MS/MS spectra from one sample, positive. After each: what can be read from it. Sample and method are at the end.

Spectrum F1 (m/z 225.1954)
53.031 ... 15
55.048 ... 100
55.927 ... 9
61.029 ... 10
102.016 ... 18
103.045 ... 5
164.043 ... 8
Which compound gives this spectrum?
Ion formula C13H25N2O+; adduct and structure open. A better scan would help confirm this. Much of the strong signal is not assigned to this ion. Observed at 2.0 min.

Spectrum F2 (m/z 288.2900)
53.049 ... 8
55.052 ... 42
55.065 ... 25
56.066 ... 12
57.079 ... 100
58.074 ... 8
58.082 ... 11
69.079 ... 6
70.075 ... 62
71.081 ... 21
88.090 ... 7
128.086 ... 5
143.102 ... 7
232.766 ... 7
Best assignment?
Ion formula C17H38NO2+; adduct and structure open. A better scan would help confirm this. Much of the strong signal is not assigned to this ion. Observed at 2.0 min.

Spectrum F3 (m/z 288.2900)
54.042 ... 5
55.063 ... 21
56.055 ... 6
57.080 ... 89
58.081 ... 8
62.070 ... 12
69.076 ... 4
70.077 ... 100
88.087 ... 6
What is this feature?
Ion formula C17H38NO2+; adduct and structure open. A better scan would help confirm this. Much of the strong signal is not assigned to this ion. Observed at 2.1 min.

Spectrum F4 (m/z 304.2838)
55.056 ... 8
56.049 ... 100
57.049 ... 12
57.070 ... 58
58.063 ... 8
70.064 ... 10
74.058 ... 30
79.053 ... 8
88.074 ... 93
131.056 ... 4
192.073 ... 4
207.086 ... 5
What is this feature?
Fragment formulas: 88.074 C4H10NO+, 79.053 C6H7+, 70.064 C4H8N+, 57.070 C4H9+, 56.049 C3H6N+, 55.056 C4H7+. Ion C17H38NO3+, likely [M+H]+ of C17H37NO3; structure open. Observed at 2.1 min.
Structure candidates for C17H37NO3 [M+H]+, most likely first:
N,N-bis(2-hydroxyethyl)tridecan-1-amine oxide, CCCCCCCCCCCCC[N+]([O-])(CCO)CCO 0.12
CCCCCCCCCCCC[N+]([O-])(CCO)CCCO (in silico) 0.03
something else 0.85

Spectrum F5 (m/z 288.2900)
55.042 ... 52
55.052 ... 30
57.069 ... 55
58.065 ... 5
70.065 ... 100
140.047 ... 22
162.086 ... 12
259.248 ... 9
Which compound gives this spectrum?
Fragment formulas: 70.065 C4H8N+, 58.065 C3H8N+, 57.069 C4H9+. Best ion formula, uncertain: C17H38NO2+. Observed at 2.1 min.
Structure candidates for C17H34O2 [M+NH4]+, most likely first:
Isopropyl myristate, CCCCCCCCCCCCCC(=O)OC(C)C 0.14
Ethyl pentadecanoate, CCCCCCCCCCCCCCC(=O)OCC 0.05
Nonyl octanoate, CCCCCCCCCOC(=O)CCCCCCC 0.04
something else 0.77

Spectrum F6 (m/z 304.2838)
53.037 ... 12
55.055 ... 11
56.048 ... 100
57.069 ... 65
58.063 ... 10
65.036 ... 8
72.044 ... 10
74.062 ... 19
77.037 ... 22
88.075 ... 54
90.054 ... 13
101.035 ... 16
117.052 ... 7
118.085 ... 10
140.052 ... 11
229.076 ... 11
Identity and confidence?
Fragment formulas: 57.069 C4H9+, 56.048 C3H6N+. Ion C17H38NO3+, likely [M+H]+ of C17H37NO3; structure open. Observed at 2.1 min.
Structure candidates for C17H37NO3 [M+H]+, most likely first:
N,N-bis(2-hydroxyethyl)tridecan-1-amine oxide, CCCCCCCCCCCCC[N+]([O-])(CCO)CCO 0.12
CCCCCCCCCCCC[N+]([O-])(CCO)CCCO (in silico) 0.03
something else 0.85

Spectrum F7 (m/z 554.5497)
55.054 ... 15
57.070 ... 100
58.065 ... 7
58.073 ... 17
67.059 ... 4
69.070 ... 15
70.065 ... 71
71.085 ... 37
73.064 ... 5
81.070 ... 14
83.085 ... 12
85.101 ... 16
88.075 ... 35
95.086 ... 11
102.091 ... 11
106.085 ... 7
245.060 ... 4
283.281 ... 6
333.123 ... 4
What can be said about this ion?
Main product ions: 85.101 C6H13+, 71.085 C5H11+, 57.070 C4H9+. Best ion formula, uncertain: C35H72NO3+. Observed at 2.2 min.

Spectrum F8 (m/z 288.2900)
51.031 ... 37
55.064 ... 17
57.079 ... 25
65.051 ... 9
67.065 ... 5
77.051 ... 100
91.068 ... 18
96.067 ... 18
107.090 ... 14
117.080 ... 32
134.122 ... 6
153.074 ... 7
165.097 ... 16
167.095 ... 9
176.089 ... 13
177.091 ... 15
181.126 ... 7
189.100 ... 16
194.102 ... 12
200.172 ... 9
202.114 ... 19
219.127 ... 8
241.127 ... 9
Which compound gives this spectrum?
Best ion formula, uncertain: C17H38NO2+. A better scan would help confirm this. Much of the strong signal is not assigned to this ion. Observed at 2.2 min.

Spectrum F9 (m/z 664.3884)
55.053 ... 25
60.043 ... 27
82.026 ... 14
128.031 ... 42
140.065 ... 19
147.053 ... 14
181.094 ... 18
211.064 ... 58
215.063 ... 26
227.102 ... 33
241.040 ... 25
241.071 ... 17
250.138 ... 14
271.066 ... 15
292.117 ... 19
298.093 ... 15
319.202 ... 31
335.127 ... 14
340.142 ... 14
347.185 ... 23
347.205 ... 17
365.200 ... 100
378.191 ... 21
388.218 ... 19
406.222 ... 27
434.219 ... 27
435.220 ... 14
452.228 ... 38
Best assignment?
Best ion formula, uncertain: C31H55N5NaO9+. Another ion of the same compound would help confirm this. Observed at 2.2 min.

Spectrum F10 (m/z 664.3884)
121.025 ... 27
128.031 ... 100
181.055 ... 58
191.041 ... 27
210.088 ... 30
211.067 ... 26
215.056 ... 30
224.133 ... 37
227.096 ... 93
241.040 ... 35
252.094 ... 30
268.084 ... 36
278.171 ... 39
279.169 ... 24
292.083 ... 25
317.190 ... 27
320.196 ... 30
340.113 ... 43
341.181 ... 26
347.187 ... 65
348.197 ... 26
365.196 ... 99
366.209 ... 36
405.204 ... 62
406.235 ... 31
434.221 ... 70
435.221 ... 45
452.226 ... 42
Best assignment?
Best ion formula, uncertain: C31H55N5NaO9+. Another ion of the same compound would help confirm this. Observed at 2.2 min.

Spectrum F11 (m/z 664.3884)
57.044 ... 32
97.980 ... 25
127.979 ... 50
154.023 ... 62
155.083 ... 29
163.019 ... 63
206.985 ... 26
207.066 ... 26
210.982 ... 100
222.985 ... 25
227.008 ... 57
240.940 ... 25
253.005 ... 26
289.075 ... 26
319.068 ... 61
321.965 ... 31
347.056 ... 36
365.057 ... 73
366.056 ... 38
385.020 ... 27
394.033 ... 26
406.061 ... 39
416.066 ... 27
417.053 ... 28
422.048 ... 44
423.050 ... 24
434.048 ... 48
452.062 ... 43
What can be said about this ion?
Best ion formula, uncertain: C31H55N5NaO9+. Another ion of the same compound would help confirm this. Observed at 2.2 min.

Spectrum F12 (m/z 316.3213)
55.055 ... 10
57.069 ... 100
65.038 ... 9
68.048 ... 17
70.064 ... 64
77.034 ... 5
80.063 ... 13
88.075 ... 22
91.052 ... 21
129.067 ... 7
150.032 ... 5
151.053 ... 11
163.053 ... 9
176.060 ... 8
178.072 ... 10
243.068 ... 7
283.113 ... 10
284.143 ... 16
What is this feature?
Fragment formulas: 65.038 C5H5+, 57.069 C4H9+, 55.055 C4H7+. Best ion formula, uncertain: C19H42NO2+. Observed at 2.3 min.

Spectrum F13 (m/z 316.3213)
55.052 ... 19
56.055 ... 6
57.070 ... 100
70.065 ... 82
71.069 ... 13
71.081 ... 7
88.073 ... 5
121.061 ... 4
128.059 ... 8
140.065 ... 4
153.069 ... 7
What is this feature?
Ion formula C19H42NO2+; adduct and structure open. A better scan would help confirm this. Observed at 2.3 min.

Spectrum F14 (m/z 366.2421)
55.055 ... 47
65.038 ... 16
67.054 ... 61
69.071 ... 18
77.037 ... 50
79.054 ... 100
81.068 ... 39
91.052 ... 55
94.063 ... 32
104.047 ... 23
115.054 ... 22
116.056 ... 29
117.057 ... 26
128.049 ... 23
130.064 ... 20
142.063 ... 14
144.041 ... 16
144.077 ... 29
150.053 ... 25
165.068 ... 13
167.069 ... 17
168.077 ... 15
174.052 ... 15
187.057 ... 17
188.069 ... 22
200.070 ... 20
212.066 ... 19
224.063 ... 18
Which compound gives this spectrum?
Ion formula C24H32NO2+; adduct and structure open. A better scan would help confirm this. Observed at 2.3 min.

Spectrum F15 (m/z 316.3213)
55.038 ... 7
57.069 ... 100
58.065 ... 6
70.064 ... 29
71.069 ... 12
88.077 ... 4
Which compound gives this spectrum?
Assigned ions: 88.077 C4H10NO+, 70.064 C4H8N+, 58.065 C3H8N+, 57.069 C4H9+. Tentatively 2-[2-hydroxyethyl(pentadecyl)amino]ethanol, CCCCCCCCCCCCCCCN(CCO)CCO or a related isomer (C19H41NO2, [M+H]+). Observed at 2.3 min.
Structure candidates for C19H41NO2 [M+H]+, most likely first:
2-[2-hydroxyethyl(pentadecyl)amino]ethanol, CCCCCCCCCCCCCCCN(CCO)CCO 0.53
something else 0.47

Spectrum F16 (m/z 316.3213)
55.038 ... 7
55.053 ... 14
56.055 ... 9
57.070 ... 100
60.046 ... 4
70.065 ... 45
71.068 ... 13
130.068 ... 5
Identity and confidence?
Assigned ions: 70.065 C4H8N+, 57.070 C4H9+, 55.053 C4H7+. Tentatively 2-[2-hydroxyethyl(pentadecyl)amino]ethanol, CCCCCCCCCCCCCCCN(CCO)CCO or a related isomer (C19H41NO2, [M+H]+). Observed at 2.3 min.
Structure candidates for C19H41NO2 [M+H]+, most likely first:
2-[2-hydroxyethyl(pentadecyl)amino]ethanol, CCCCCCCCCCCCCCCN(CCO)CCO 0.55
something else 0.45

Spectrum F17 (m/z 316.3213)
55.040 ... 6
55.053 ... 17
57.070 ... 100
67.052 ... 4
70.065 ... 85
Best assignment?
Main product ions: 70.065 C4H8N+, 57.070 C4H9+. Tentatively 2-[2-hydroxyethyl(pentadecyl)amino]ethanol, CCCCCCCCCCCCCCCN(CCO)CCO or a related isomer (C19H41NO2, [M+H]+). Class: Organonitrogen compounds. Observed at 2.3 min.
Structure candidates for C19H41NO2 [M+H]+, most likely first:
2-[2-hydroxyethyl(pentadecyl)amino]ethanol, CCCCCCCCCCCCCCCN(CCO)CCO 0.56
something else 0.44

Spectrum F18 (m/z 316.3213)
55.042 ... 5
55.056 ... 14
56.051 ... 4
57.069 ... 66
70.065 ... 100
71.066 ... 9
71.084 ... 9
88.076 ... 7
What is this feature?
Main product ions: 70.065 C4H8N+, 57.069 C4H9+. Tentatively 2-[2-hydroxyethyl(pentadecyl)amino]ethanol, CCCCCCCCCCCCCCCN(CCO)CCO or a related isomer (C19H41NO2, [M+H]+). Observed at 2.3 min.
Structure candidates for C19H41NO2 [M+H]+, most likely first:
2-[2-hydroxyethyl(pentadecyl)amino]ethanol, CCCCCCCCCCCCCCCN(CCO)CCO 0.55
something else 0.45

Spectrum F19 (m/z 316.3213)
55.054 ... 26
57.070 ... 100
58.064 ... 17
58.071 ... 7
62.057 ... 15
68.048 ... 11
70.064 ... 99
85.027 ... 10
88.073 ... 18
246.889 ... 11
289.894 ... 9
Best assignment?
Fragment formulas: 70.064 C4H8N+, 68.048 C4H6N+, 58.064 C3H8N+, 57.070 C4H9+, 55.054 C4H7+. Tentatively 2-[2-hydroxyethyl(pentadecyl)amino]ethanol, CCCCCCCCCCCCCCCN(CCO)CCO or a related isomer (C19H41NO2, [M+H]+). Observed at 2.3 min.
Structure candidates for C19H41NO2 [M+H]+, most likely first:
2-[2-hydroxyethyl(pentadecyl)amino]ethanol, CCCCCCCCCCCCCCCN(CCO)CCO 0.55
something else 0.45

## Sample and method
Sample origin: Antarctic bacteria
Acquired on: Agilent QTOF
Sample metadata: treatment: lipopolysaccharide (LPS); medium: YES
Dataset: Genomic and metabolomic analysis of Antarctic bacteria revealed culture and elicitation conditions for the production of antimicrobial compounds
